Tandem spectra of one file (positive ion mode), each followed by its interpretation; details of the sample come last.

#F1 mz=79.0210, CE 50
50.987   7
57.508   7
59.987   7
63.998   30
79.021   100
Likely formula C2H6OS ([M+H]+, ion C2H7OS+). Eluted at 6.6 min.
Candidates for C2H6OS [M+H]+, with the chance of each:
  Dimethyl sulfoxide, C[S+](C)[O-], p=37%
  2-Mercaptoethanol, OCCS, p=6%
  C=S(C)O, p=4%
  sulfanyloxyethane, CCOS, p=3%
  other, p=50%

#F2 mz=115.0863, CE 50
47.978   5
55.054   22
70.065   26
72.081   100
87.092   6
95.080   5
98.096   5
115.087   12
Likely formula C5H10N2O ([M+H]+, ion C5H11N2O+). The spectrum may be mixed. Eluted at 6.5 min.
Peak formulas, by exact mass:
  115.087: C5H11N2O+ precursor
  87.092: C4H11N2+ (CO lost)
  72.081: C4H10N+ (HNCO lost)
  70.065: C4H8N+ (CH3NO lost)
  55.054: C4H7+ (CH4N2O lost)

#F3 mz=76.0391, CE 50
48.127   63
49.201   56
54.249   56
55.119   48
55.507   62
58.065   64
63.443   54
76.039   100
Tentative composition C2H6NO2+. A better scan would help confirm this. Some main peaks are unassigned, so the spectrum may be mixed. Eluted at 6.6 min.

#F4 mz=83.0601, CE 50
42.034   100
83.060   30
Composition C4H7N2+; not identified further. A better scan would help confirm this. Eluted at 6.6 min.
Peak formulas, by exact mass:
  83.060: C4H7N2+ precursor
  42.034: C2H4N+ (C2H3N lost)

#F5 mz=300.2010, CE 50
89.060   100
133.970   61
Tentative composition C12H30NO7+. Another ion of the same compound would help confirm this. Eluted at 6.6 min.
Peak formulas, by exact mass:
  89.060: C4H9O2+

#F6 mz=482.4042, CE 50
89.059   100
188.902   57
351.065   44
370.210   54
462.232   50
Tentative composition C25H56NO7+. A better scan would help confirm this. Some main peaks are unassigned, so the spectrum may be mixed. Eluted at 6.5 min.

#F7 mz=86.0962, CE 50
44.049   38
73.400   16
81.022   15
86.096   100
Likely formula C5H11N ([M+H]+, ion C5H12N+). A better scan would help confirm this. Eluted at 6.6 min.
Candidates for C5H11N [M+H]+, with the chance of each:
  Piperidine, C1CCNCC1, p=12%
  1-propylaziridine, CCCN1CC1, p=3%
  other, p=85%
Peak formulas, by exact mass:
  86.096: C5H12N+ precursor
  44.049: C2H6N+ (C3H6 lost)

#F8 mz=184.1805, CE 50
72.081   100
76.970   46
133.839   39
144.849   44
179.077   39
Tentative composition C10H22N3+. The spectrum may be mixed. Eluted at 6.5 min.

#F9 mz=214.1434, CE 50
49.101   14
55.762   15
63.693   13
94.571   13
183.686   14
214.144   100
Tentative composition C11H20NO3+. A better scan would help confirm this. Eluted at 6.6 min.

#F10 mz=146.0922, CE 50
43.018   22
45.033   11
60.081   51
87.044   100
Tentatively 4-guanidinobutanoic acid, NC(N)=NCCCC(=O)O (C5H11N3O2, [M+H]+). The spectrum may be mixed. Eluted at 6.6 min.
Candidates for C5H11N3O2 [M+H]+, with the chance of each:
  4-guanidinobutanoic acid, NC(N)=NCCCC(=O)O, p=63%
  other, p=37%
Peak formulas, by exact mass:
  87.044: C4H7O2+ (CH5N3 lost)
  60.081: C3H10N+ (C2H2N2O2 lost)
  45.033: C2H5O+
  43.018: C2H3O+

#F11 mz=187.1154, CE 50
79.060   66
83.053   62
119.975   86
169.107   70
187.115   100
Composition C9H16NO3+; not identified further. The selected precursor is its M+1 isotope peak. The spectrum may be mixed. Eluted at 6.5 min.

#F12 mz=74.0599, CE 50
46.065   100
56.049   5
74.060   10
Likely formula C3H7NO ([M+H]+, ion C3H8NO+). The spectrum may be mixed. Eluted at 6.5 min.
Candidates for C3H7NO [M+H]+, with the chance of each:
  Dimethylformamide, CN(C)C=O, p=49%
  N-Methylacetamide, CNC(C)=O, p=11%
  other, p=40%
Peak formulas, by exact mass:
  74.060: C3H8NO+ precursor
  56.049: C3H6N+ (H2O lost)
  46.065: C2H8N+ (CO lost)

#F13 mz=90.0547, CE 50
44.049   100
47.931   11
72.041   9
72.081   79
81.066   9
Likely formula C3H7NO2 ([M+H]+, ion C3H8NO2+). Eluted at 6.6 min.
Candidates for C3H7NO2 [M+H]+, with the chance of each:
  beta-Alanine, NCCC(=O)O, p=49%
  other, p=51%
Peak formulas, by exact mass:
  44.049: C2H6N+ (CH2O2 lost)

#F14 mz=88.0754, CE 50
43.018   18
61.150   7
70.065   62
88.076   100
Likely formula C4H9NO ([M+H]+, ion C4H10NO+). Eluted at 6.6 min.
Candidates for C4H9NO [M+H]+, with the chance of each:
  Dimethylacetamide, CC(=O)N(C)C, p=12%
  3-aminobutan-2-one, CC(=O)C(C)N, p=7%
  pyrrolidin-3-ol, OC1CCNC1, p=4%
  2-(1-Aziridinyl)ethanol, OCCN1CC1, p=3%
  other, p=74%
Peak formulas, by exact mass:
  88.076: C4H10NO+ precursor
  70.065: C4H8N+ (H2O lost)
  43.018: C2H3O+ (C2H7N lost)

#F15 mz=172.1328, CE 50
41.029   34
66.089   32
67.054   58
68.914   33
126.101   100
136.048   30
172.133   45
Composition C9H18NO2+; not identified further. A better scan would help confirm this. Some main peaks are unassigned, so the spectrum may be mixed. Eluted at 6.6 min.

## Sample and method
Sample origin: Homo sapiens (uninfected)
Instrument: Thermo Orbitrap Exploris 240
Dose: 41 µM
Health: uninfected
Material: red blood cells
Time: 8 h
Run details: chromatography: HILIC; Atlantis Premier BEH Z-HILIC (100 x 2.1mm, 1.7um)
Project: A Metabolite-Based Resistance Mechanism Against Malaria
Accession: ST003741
